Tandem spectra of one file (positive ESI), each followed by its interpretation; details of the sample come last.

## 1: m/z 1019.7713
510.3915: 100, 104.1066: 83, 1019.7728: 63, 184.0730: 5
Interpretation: Ion formula probably C52H113N2O12P2+. tR 876 s.

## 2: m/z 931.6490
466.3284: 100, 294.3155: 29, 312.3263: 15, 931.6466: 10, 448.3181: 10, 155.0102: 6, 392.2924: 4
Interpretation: Ion formula probably C46H97N2O12P2+. tR 867 s.

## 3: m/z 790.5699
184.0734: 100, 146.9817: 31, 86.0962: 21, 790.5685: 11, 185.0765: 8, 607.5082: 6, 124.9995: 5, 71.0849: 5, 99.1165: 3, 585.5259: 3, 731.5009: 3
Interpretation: Ion formula probably C44H82NNaO7P+. Class: Glycerophospholipids. tR 952 s.

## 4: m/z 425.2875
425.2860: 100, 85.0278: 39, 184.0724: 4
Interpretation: Ion formula probably C22H42NaO6+. Another ion of the same compound would help confirm this. tR 953 s.

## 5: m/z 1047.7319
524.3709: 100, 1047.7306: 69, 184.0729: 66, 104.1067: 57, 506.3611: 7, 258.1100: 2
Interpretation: Ion formula C52H109N2O14P2+; adduct and structure open. Class: Glycerophospholipids. tR 849 s.

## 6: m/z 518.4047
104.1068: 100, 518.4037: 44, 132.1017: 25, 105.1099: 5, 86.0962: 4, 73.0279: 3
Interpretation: Tentatively LDGCC 18:0, CCCCCCCCCCCCCCCCCC(=O)OCC(O)COC(OCC[N+](C)(C)C)C(=O)[O-] or a related isomer (C28H55NO7, [M+H]+). tR 937 s.
Possible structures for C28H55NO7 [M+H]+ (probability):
LDGCC 18:0, CCCCCCCCCCCCCCCCCC(=O)OCC(O)COC(OCC[N+](C)(C)C)C(=O)[O-] 61%
other 39%

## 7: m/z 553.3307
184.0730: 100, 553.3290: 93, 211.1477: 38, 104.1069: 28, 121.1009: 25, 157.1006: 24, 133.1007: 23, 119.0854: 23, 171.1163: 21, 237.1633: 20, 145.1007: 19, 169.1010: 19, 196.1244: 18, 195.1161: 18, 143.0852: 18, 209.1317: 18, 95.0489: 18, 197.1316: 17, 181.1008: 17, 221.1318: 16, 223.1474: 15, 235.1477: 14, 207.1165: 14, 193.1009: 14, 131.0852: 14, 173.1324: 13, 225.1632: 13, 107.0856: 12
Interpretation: Fragments with one fitting formula: 171.1163 C13H15+, 169.1010 C13H13+, 157.1006 C12H13+, 145.1007 C11H13+, 133.1007 C10H13+, 121.1009 C9H13+, 119.0854 C9H11+, 104.1069 C5H14NO+. tR 922 s.

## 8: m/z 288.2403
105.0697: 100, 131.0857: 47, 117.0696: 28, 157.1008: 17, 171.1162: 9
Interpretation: No annotation. tR 950 s.

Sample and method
Species: Orbicella faveolata
Instrument: impact II
Preparation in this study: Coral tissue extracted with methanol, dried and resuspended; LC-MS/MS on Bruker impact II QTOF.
Health: healthy (SCTLD absent)
Material: coral tissue extract
Setting: Looe
Time: Fall
Study: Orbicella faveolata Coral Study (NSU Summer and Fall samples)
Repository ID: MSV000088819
